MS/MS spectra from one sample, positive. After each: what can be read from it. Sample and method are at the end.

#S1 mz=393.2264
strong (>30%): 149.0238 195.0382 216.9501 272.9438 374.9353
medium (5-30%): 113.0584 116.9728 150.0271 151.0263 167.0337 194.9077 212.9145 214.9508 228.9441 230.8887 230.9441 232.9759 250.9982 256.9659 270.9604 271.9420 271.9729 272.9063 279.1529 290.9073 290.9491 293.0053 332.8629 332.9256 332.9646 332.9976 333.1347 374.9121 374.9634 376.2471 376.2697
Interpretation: Tentative composition C22H33O6+. Much of the strong signal is not assigned to this ion. Retention time: 1128 s.

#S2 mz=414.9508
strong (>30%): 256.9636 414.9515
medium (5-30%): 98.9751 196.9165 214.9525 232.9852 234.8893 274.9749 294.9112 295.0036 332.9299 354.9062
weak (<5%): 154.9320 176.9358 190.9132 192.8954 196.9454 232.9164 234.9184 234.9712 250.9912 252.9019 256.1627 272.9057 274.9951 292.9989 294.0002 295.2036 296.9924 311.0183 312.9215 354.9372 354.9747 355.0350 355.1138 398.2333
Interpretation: Likely inorganic or metal-containing ion. Retention time: 1128 s.

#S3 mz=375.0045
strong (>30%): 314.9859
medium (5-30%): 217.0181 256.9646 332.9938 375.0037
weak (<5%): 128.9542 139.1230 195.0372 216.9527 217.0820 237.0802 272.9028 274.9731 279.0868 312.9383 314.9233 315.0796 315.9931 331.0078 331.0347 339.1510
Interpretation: Likely inorganic or metal-containing ion. Retention time: 953 s.

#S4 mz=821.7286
strong (>30%): 821.7364
medium (5-30%): 521.4566 522.4570 547.4752 548.4725 549.4839 550.4870 576.5009
weak (<5%): 217.0229 238.9995 393.0332 433.0286 434.0242 474.3203 524.4676 552.4989 575.4999 577.5091 578.5320 604.5344 609.0450 610.0445 717.9418 744.6251 761.4077 761.8255 761.9435 761.9778 762.5870 763.5915 786.6805 804.0587 804.0910 804.6598 804.6968 819.1025
Interpretation: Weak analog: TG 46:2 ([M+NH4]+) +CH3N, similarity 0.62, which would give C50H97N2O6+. Retention time: 791 s.

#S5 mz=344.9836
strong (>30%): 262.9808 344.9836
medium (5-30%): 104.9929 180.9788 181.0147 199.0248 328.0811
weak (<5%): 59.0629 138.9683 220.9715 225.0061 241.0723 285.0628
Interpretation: Ranked ion formulas (unconfirmed): C11H9N2O7S2+, score 0.74. If right, neutral C11H8N2O7S2, [M+H]+. Under C11H9N2O7S2+: fragments: 262.9808 C7H7N2O5S2+, 199.0248 C8H7O6+, 180.9788 C8H5OS2+. Retention time: 1067 s.

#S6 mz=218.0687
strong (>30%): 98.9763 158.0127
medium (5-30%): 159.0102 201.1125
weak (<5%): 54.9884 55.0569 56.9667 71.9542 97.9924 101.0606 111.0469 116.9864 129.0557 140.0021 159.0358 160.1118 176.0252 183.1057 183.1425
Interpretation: Probably not a sample metabolite as such: calcium adduct ion, CaC7H16NO4+. Retention time: 894 s.

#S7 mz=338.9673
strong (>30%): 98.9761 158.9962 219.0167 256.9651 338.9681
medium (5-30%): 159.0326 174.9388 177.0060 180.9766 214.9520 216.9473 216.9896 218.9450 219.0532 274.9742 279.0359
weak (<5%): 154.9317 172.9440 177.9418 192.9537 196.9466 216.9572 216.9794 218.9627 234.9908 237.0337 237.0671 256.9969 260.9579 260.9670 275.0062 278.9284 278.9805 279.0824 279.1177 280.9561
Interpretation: Likely inorganic or metal-containing ion. Retention time: 1127 s.

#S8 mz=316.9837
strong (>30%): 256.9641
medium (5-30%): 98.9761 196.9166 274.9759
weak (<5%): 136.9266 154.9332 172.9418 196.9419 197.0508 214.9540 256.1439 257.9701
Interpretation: Likely inorganic or metal-containing ion. Retention time: 1164 s.

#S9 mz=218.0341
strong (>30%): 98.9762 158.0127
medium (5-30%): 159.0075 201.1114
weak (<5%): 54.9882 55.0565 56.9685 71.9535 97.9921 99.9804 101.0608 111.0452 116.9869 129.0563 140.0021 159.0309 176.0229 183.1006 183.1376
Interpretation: Probably not a sample metabolite as such: calcium adduct ion, CaC6H12NO5+. Retention time: 910 s.

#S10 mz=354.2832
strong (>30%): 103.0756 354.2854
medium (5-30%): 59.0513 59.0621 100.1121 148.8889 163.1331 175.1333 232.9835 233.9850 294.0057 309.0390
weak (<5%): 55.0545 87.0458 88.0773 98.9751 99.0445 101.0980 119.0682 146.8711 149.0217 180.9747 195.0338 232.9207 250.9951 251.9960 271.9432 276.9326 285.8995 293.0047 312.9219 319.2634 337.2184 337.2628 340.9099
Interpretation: By mass alone: 163.1331 C8H19O3+, 100.1121 C6H14N+. Retention time: 1173 s.

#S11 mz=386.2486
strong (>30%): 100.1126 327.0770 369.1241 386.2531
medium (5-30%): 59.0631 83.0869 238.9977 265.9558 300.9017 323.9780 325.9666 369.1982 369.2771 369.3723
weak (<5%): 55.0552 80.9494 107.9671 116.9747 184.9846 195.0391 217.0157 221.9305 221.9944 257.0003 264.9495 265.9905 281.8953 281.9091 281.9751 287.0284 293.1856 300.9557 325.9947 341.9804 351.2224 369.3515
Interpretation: By mass alone: 100.1126 C6H14N+, 83.0869 C6H11+. Retention time: 1038 s.

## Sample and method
Source: Homo sapiens
This injection: method: positive mode QTOF; strain: Huh-7; material: cultured liver cells
Data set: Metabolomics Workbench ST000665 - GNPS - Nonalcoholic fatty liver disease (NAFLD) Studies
